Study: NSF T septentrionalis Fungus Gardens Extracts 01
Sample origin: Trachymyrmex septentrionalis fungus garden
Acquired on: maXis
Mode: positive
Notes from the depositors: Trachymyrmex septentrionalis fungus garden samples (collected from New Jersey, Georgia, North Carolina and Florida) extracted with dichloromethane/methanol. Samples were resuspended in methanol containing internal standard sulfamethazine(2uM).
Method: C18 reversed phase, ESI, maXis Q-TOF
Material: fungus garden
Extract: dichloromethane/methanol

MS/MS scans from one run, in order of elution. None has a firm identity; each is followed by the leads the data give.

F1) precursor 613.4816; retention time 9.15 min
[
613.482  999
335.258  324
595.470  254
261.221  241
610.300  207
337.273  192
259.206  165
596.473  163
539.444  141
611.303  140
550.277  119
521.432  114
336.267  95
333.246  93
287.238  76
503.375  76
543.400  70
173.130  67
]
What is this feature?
Likely formula C39H64O5 ([M+H]+, ion C39H65O5+). Likely class: Glycerolipids.
Fragment ions: 259.206: C18H27O+ | 261.221: C18H29O+ | 287.238: C20H31O+ | 335.258: C21H35O3+ | 336.267: C21H36O3+• | 337.273: C21H37O3+ | 503.375: C31H51O5+ | 539.444: C36H59O3+ loss of C3H6O2 | 595.470: C39H63O4+ loss of H2O | 613.482: C39H65O5+ (precursor)

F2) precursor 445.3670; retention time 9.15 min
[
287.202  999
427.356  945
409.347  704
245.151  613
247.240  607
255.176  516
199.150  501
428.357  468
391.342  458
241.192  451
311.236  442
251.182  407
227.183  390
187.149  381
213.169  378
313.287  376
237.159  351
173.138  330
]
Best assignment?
Ion formula probably C29H49O3+. Some main peaks are unassigned, so the spectrum may be mixed.

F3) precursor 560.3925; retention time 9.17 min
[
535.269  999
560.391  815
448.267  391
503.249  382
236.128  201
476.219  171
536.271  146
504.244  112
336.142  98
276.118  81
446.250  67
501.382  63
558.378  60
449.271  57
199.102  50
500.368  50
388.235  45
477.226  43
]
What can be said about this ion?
Ion formula probably C31H55NNaO6+. A better scan would help confirm this. Some main peaks are unassigned, so the spectrum may be mixed.

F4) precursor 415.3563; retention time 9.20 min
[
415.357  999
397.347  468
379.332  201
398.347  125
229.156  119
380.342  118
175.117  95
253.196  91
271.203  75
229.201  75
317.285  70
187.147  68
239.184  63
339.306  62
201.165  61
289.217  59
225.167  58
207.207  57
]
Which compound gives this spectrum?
Ion formula C28H47O2+; adduct and structure open. A better scan would help confirm this.

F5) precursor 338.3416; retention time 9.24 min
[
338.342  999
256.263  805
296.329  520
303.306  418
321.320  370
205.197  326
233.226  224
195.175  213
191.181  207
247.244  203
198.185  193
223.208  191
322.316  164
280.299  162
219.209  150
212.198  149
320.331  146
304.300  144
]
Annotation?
Ion formula C22H44NO+; adduct and structure open.

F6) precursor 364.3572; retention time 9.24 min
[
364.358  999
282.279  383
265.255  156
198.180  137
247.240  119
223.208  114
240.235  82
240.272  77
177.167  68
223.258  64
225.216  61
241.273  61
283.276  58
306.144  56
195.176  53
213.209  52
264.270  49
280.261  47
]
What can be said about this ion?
Ion formula probably C24H46NO+.

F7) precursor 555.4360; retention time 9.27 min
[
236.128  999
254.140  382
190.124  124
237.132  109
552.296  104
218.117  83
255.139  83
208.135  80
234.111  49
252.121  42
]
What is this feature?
Ion formula probably C31H59N2O6+. Another ion of the same compound would help confirm this.
Fragment ions: 218.117: C13H16NO2+ | 236.128: C13H18NO3+ | 254.140: C13H20NO4+

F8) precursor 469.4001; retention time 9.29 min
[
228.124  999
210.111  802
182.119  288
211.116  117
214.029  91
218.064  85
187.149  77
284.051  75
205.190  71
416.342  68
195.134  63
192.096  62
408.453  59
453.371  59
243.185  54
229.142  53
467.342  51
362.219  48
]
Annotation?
Ion formula probably C27H53N2O4+. Another ion of the same compound would help confirm this.

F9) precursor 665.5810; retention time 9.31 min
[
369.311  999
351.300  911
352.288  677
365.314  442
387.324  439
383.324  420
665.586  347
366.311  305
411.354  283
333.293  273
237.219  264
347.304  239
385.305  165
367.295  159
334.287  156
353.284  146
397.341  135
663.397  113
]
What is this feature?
Ion formula probably C40H77N2O5+. A better scan would help confirm this.
Fragment ions: 334.287: C22H38O2+• | 347.304: C22H39N2O+ | 351.300: C21H39N2O2+ | 352.288: C24H36N2+• | 353.284: C25H37O+ | 367.295: C21H39N2O3+ | 369.311: C21H41N2O3+ | 385.305: C21H41N2O4+ | 397.341: C23H45N2O3+ | 665.586: C40H77N2O5+ (precursor)

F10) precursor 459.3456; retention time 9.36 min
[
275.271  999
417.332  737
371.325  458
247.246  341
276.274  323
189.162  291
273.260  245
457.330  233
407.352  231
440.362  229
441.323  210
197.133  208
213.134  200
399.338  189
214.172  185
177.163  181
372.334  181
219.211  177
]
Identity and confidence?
Ion formula C29H47O4+; adduct and structure open. A better scan would help confirm this. Some main peaks are unassigned, so the spectrum may be mixed.

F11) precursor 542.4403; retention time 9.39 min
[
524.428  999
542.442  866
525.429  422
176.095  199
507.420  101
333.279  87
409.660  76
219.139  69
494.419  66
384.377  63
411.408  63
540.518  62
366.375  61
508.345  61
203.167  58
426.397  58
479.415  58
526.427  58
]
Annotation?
Ion formula probably C31H60NO6+.
Fragment ions: 219.139: C14H19O2+ | 494.419: C30H56NO4+ loss of CH4O2 | 524.428: C31H58NO5+ loss of H2O | 542.442: C31H60NO6+ (precursor)

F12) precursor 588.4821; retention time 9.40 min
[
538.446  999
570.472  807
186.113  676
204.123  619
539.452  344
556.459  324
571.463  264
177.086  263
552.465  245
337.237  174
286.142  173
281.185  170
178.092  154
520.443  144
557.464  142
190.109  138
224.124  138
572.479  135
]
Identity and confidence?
Ion formula probably C33H66NO7+.
Fragment ions: 186.113: C9H16NO3+ | 204.123: C9H18NO4+ | 538.446: C32H60NO5+ loss of CH6O2 | 556.459: C32H62NO6+ loss of CH4O | 570.472: C33H64NO6+ loss of H2O

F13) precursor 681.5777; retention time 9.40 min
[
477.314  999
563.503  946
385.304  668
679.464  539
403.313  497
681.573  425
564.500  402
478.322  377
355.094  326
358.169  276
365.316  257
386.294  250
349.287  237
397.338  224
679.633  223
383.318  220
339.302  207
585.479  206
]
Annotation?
Ion formula C40H77N2O6+; adduct and structure open. A better scan would help confirm this.

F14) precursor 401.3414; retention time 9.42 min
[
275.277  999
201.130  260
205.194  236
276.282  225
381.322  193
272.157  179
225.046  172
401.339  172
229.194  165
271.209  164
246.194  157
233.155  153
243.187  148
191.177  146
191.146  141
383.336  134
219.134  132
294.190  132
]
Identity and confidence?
Likely formula C27H44O2 ([M+H]+, ion C27H45O2+). Some main peaks are unassigned, so the spectrum may be mixed.

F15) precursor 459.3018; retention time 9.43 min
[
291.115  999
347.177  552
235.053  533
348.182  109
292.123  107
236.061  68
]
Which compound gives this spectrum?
Likely formula C28H43O3P ([M+H]+, ion C28H44O3P+). Likely class: Benzene and substituted derivatives.
Fragment ions: 235.053: C12H12O3P+ | 291.115: C16H20O3P+ | 292.123: C16H21O3P+• | 347.177: C20H28O3P+
Possible structures for C28H43O3P [M+H]+ (probability): bis(2,4-ditert-butylphenyl) hydrogen phosphite, CC(C)(C)c1ccc(OP(O)Oc2ccc(C(C)(C)C)cc2C(C)(C)C)c(C(C)(C)C)c1 (0.49) | bis(3,5-ditert-butylphenyl) hydrogen phosphite, CC(C)(C)c1cc(OP(O)Oc2cc(C(C)(C)C)cc(C(C)(C)C)c2)cc(C(C)(C)C)c1 (0.03) | bis(3,4-ditert-butylphenyl) hydrogen phosphite, CC(C)(C)c1ccc(OP(O)Oc2ccc(C(C)(C)C)c(C(C)(C)C)c2)cc1C(C)(C)C (0.03) | other (0.45)

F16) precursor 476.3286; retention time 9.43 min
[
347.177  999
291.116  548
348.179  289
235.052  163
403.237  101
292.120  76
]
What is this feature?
Ion formula probably C28H47NO3P+. Likely class: Benzene and substituted derivatives. A better scan would help confirm this.
Fragment ions: 235.052: C12H12O3P+ | 347.177: C20H28O3P+
Possible structures for C28H43O3P [M+NH4]+ (probability): bis(2,4-ditert-butylphenyl) hydrogen phosphite, CC(C)(C)c1ccc(OP(O)Oc2ccc(C(C)(C)C)cc2C(C)(C)C)c(C(C)(C)C)c1 (0.28) | other (0.72)

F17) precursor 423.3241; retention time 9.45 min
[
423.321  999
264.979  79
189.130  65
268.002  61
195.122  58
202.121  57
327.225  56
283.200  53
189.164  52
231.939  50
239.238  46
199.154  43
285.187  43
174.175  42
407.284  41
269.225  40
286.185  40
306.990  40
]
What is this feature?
Ion formula probably C27H44NaO2+. Another ion of the same compound would help confirm this.

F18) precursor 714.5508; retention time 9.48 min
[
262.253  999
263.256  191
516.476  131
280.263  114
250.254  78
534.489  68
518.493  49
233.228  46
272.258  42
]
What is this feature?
A weak lead: HexCer 34:2;O3, C40H75NO9, [M+H]+.
Fragment ions: 262.253: C18H32N+ | 272.258: C16H34NO2+ | 280.263: C18H34NO+ | 516.476: C34H62NO2+ | 518.493: C34H64NO2+ | 534.489: C34H64NO3+

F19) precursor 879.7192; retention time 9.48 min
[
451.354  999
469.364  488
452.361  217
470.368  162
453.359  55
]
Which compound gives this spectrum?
Ion formula probably C58H96NaO4+. Likely class: Steroids and steroid derivatives.
Fragment ions: 451.354: C29H48NaO2+ | 452.361: C29H49NaO2+• | 469.364: C29H50NaO3+

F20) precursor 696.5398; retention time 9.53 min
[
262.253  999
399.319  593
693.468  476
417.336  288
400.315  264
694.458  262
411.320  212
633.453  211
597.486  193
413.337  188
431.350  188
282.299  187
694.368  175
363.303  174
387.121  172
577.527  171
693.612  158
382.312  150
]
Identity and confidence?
Ion formula probably C40H74NO8+.

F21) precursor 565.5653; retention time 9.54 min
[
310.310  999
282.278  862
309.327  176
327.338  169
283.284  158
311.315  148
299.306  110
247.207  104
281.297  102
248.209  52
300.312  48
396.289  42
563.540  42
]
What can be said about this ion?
Likely N-[2-(hexadecanoylamino)ethyl]octadecanamide, CCCCCCCCCCCCCCCCCC(=O)NCCNC(=O)CCCCCCCCCCCCCCC or a close isomer (C36H72N2O2, [M+H]+).
Fragment ions: 247.207: C17H27O+ | 282.278: C18H36NO+ | 299.306: C18H39N2O+ | 309.327: C20H41N2+ | 310.310: C20H40NO+ | 327.338: C20H43N2O+
Possible structures for C36H72N2O2 [M+H]+ (probability): N-[2-(hexadecanoylamino)ethyl]octadecanamide, CCCCCCCCCCCCCCCCCC(=O)NCCNC(=O)CCCCCCCCCCCCCCC (0.71) | other (0.29)

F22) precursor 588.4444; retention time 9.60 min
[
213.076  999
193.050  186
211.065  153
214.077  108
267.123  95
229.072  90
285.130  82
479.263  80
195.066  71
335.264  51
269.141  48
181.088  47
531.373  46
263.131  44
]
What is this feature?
Ion formula probably C32H62NO8+. Another ion of the same compound would help confirm this.
Fragment ions: 193.050: C10H9O4+ | 213.076: C10H13O5+ | 267.123: C14H19O5+

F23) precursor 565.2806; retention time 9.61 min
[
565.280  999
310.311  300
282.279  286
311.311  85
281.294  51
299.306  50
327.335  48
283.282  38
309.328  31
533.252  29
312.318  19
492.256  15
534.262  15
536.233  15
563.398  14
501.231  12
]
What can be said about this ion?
Likely formula C34H36N4O4 ([M+H]+, ion C34H37N4O4+).

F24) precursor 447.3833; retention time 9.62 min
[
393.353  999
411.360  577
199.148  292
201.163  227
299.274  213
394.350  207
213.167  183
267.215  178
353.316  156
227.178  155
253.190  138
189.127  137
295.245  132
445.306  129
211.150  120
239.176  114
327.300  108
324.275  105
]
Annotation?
Ion formula probably C29H51O3+.

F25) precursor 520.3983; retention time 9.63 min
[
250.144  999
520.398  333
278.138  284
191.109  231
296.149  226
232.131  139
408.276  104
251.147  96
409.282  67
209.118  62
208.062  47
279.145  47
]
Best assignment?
Ion formula probably C31H54NO5+. A better scan would help confirm this.
Fragment ions: 209.118: C12H17O3+ | 250.144: C14H20NO3+ | 278.138: C15H20NO4+ | 296.149: C15H22NO5+ | 408.276: C23H38NO5+ | 520.398: C31H54NO5+ (precursor)
